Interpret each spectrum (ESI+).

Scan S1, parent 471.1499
strong (>30%): 147.0441 [C9H7O2+]
medium (5-30%): 119.0495 [C8H7O+] 309.0967 [C15H17O7+]
weak (<5%): 85.0291 91.0548 [C7H7+] 97.0290 148.0474 165.0547
Composition C21H27O12+; not identified further. Likely class: Cinnamic acids and derivatives. CE 27.5.
Candidates for C21H28O13 [M+H-H2O]+, with the chance of each: O=C(C=Cc1ccc(O)cc1)OCC1OC(O)C(OC2OC(CO)C(O)C(O)C2O)C(O)C1O 13%; O=C(C=Cc1ccc(O)cc1)OC1C(CO)OC(O)C(O)C1OC1OC(CO)C(O)C(O)C1O 7%; O=C(C=Cc1ccc(O)cc1)OC1C(CO)OC(CO)(OC2OC(CO)C(O)C(O)C2O)C1O (in silico) 5%; none of these 75%

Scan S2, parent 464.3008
strong (>30%): 137.0598 [C8H9O2+] 151.1119 [C10H15O+] 293.2111 [C18H29O3+] 464.2998 [C26H42NO6+ (precursor)]
medium (5-30%): 55.0552 [C4H7+] 67.0551 [C5H7+] 69.0707 [C5H9+] 79.0550 [C6H7+] 81.0706 [C6H9+] 91.0549 [C7H7+] 93.0705 [C7H9+] 95.0498 [C6H7O+] 95.0861 [C7H11+] 107.0859 [C8H11+] 109.1015 [C8H13+] 126.0223 139.1119 [C9H15O+] 173.1175 [C9H17O3+] 177.1277 [C12H17O+] 257.1539 [C17H21O2+] 274.1806 [C17H24NO2+] 429.2645 [C26H37O5+ (H2O + NH3 lost)]
Ion formula probably C26H42NO6+. CE 27.5.

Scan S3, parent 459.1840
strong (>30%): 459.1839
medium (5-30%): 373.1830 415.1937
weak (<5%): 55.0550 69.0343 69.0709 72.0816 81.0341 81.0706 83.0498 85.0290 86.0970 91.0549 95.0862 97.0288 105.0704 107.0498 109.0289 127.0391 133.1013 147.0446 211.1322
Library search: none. Formula: undetermined. Fragments with one fitting formula: 133.1013 C10H13+, 127.0391 C6H7O3+, 109.0289 C6H5O2+, 107.0498 C7H7O+, 105.0704 C8H9+, 97.0288 C5H5O2+, 95.0862 C7H11+, 91.0549 C7H7+, 86.0970 C5H12N+, 85.0290 C4H5O2+, 83.0498 C5H7O+, 81.0706 C6H9+, 81.0341 C5H5O+. Possible markers: 86.0970 (leucine or isoleucine immonium). CE 27.5.

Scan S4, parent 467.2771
strong (>30%): 57.0708 [C4H9+] 98.9846 [H4O4P+] 155.0104 [C3H8O5P+] 313.2736 [C19H37O3+]
medium (5-30%): 57.0345 [C3H5O+] 67.0550 [C5H7+] 69.0707 [C5H9+] 71.0863 [C5H11+] 81.0706 [C6H9+] 83.0862 [C6H11+] 85.1019 [C6H13+] 95.0861 [C7H11+] 109.1016 [C8H13+] 449.2662 [C22H42O7P+ (H2O lost)]
weak (<5%): 55.0552 [C4H7+] 69.9964 97.1017 [C7H13+] 123.1170 137.0000 229.0480 239.2357 393.2393
Ion formula probably C22H44O8P+. Likely class: Glycerophospholipids. CE 27.5.

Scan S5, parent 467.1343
strong (>30%): 291.0651 [C18H11O4+] 305.0810 [C19H13O4+]
medium (5-30%): 69.0343 [C4H5O+] 81.0343 [C5H5O+] 85.0291 [C4H5O2+] 127.0390 [C6H7O3+] 136.0757 159.0655 [C7H11O4+] 164.0709 218.0726 245.0602 [C17H9O2+] 246.0680 259.0743 262.0627 [C17H10O3+•] 273.0548 289.0500
weak (<5%): 67.0551 [C5H7+] 81.0705 [C6H9+] 93.0703 [C7H9+] 95.0859 [C7H11+] 109.0288 [C6H5O2+] 467.1299 [C25H23O9+ (precursor)]
Likely formula C25H22O9 ([M+H]+, ion C25H23O9+). CE 27.5.
Candidates for C25H22O9 [M+H]+, with the chance of each: O=C1C(O)=Cc2ccc(OC3OC(CO)C(O)C(O)C3O)c3cc(-c4ccccc4O)cc1c23 14%; O=C1C=Cc2cc(O)c(OC3OC(CO)C(O)C(O)C3O)c3cc(-c4ccccc4O)cc1c23 11%; Cc1cc(O)c2c(c1)C(=O)c1c(c(OC3OC(CO)C(O)C(O)C3O)cc3ccccc13)C2=O 6%; none of these 69%

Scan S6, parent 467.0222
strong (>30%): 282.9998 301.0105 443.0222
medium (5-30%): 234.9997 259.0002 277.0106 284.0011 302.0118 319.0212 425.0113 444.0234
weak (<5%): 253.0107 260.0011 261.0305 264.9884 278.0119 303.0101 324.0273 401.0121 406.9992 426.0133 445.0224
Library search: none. Candidate ion formulas, none certain: C18H15N2O9S2+ (score 0.27, explains 87%). Precursor loses C2H2O to 425.0113. CE 27.5.

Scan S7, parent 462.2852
strong (>30%): 177.0786 [C10H11NO2+•] 246.1491 [C15H20NO2+] 462.2852 [C26H40NO6+ (precursor)]
medium (5-30%): 124.1124 [C8H14N+]
weak (<5%): 55.0552 67.0550 [C5H7+] 69.0704 79.0548 81.0707 91.0547 95.0860 97.0653 [C6H9O+] 137.0599 162.0552 163.0390 176.0708 178.0861 215.0691 259.0973 [C15H15O4+] 320.1867 369.2415 444.2751
Ion formula probably C26H40NO6+. The call may need more than this one scan. CE 27.5.

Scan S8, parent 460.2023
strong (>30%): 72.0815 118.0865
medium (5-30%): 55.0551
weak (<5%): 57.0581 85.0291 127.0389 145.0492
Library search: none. Candidate ion formulas, none certain: C17H34NO13+ (score 0.62, explains 82%); C30H26N3O2+ (score 0.35, explains 77%). Fragments with one fitting formula: 118.0865 C5H12NO2+, 72.0815 C4H10N+. CE 27.5.

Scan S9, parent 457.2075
strong (>30%): 107.0860 [C8H11+] 121.1015 [C9H13+] 124.0396 133.1014 [C10H13+] 137.0963 [C9H13O+] 151.1119 [C10H15O+] 191.1432 [C13H19O+] 209.1538 [C13H21O2+]
medium (5-30%): 69.0343 [C4H5O+] 81.0706 [C6H9+] 85.0291 [C4H5O2+] 95.0861 [C7H11+] 109.0653 [C7H9O+] 109.1016 [C8H13+] 127.0392 [C6H7O3+] 135.0807 [C9H11O+] 149.0959 [C10H13O+] 149.1326 [C11H17+] 159.1020 [C8H15O3+] 163.1484 [C12H19+] 173.1329 [C13H17+] 282.1339
Likely formula C22H32O10 ([M+H]+, ion C22H33O10+). CE 27.5.
Candidates for C22H32O10 [M+H]+, with the chance of each: CC1=CC(=O)CC(C)(C)C1C=CC(C)OC1OC(COC(=O)CC(=O)O)C(O)C(O)C1O (in silico) 14%; none of these 86%

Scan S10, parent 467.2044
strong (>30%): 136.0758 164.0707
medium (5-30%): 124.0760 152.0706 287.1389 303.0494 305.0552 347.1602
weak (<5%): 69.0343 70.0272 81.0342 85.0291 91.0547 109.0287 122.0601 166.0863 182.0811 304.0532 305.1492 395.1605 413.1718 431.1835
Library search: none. Formula: undetermined. Fragments with one fitting formula: 152.0706 C8H10NO2+, 136.0758 C8H10NO+, 124.0760 C7H10NO+. Possible markers: 136.0758 (tyrosine immonium). CE 27.5.

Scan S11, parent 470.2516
strong (>30%): 86.0971 [C5H12N+] 104.1074 [C5H14NO+] 184.0734 [C5H15NO4P+] 470.2516 [C20H41NO9P+ (precursor)]
medium (5-30%): 60.0816 [C3H10N+] 125.0000 [C2H6O4P+] 452.2403 [C20H39NO8P+ (H2O lost)]
weak (<5%): 67.0550 69.0707 71.0737 81.0706 83.0862 85.0288 93.0705 97.0652 98.9846 107.0859 149.1328 150.0775 291.0648 438.1334 453.1334
Tentatively the lipid LPC 12:1;O2 (C20H40NO9P, [M+H]+). CE 27.5.

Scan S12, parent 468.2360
strong (>30%): 86.0971 [C5H12N+] 104.1075 [C5H14NO+] 184.0735 [C5H15NO4P+] 468.2365 [C20H39NO9P+ (precursor)]
medium (5-30%): 60.0816 [C3H10N+] 71.0737 81.0707 [C6H9+] 97.0654 [C6H9O+] 125.0001 [C2H6O4P+] 253.1435 [C14H21O4+] 259.0969 450.2264 [C20H37NO8P+ (H2O lost)]
weak (<5%): 67.0551 69.0707 98.9846 105.0704 133.1016 147.1167 163.0391 215.0703 [C13H11O3+] 271.1542 277.1070
Tentatively the lipid LPC 12:2;O2 (C20H38NO9P, [M+H]+). CE 27.5.

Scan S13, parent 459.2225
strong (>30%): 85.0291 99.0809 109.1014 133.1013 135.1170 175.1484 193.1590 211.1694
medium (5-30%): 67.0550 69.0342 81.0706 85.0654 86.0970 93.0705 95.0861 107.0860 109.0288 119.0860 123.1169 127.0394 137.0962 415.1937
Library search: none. Formula: undetermined. Precursor loses C12H20O10 to 135.1170. Fragments with one fitting formula: 137.0962 C9H13O+, 135.1170 C10H15+, 133.1013 C10H13+, 127.0394 C6H7O3+, 123.1169 C9H15+, 119.0860 C9H11+, 109.1014 C8H13+, 109.0288 C6H5O2+, 107.0860 C8H11+, 99.0809 C6H11O+, 95.0861 C7H11+, 93.0705 C7H9+, 86.0970 C5H12N+, 85.0654 C5H9O+, 85.0291 C4H5O2+, 81.0706 C6H9+, 69.0342 C4H5O+, 67.0550 C5H7+. CE 27.5.

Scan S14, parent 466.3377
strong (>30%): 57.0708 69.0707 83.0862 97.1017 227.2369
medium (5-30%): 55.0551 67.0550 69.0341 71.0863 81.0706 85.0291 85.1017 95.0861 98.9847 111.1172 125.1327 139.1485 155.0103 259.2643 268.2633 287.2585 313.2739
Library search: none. Formula: undetermined. Fragments with one fitting formula: 139.1485 C10H19+, 125.1327 C9H17+, 111.1172 C8H15+, 97.1017 C7H13+, 95.0861 C7H11+, 85.1017 C6H13+, 85.0291 C4H5O2+, 83.0862 C6H11+, 81.0706 C6H9+, 71.0863 C5H11+, 69.0341 C4H5O+. CE 27.5.

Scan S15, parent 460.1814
strong (>30%): 166.1228 [C10H16NO+] 212.1281 [C11H18NO3+]
medium (5-30%): 69.0343 [C4H5O+] 81.0341 [C5H5O+] 81.0706 [C6H9+] 85.0290 [C4H5O2+] 123.1170 [C9H15+] 127.0391 [C6H7O3+] 154.0864 [C8H12NO2+] 159.1168 [C12H15+] 194.1175 [C11H16NO2+] 253.1098
weak (<5%): 87.0083 [C3H3O3+] 95.0860 [C7H11+] 97.0289 [C5H5O2+] 105.0702 109.0288 [C6H5O2+] 131.0857 140.1068 145.0494 177.1271 [C12H17O+] 254.1174
Ion formula probably C20H30NO11+. CE 27.5.

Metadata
Study organism: Musa balbisiana
Acquired on: Q Exactive
Title: Reference metabolome of Musa balbisiana, several tissues, redundant spectra removed
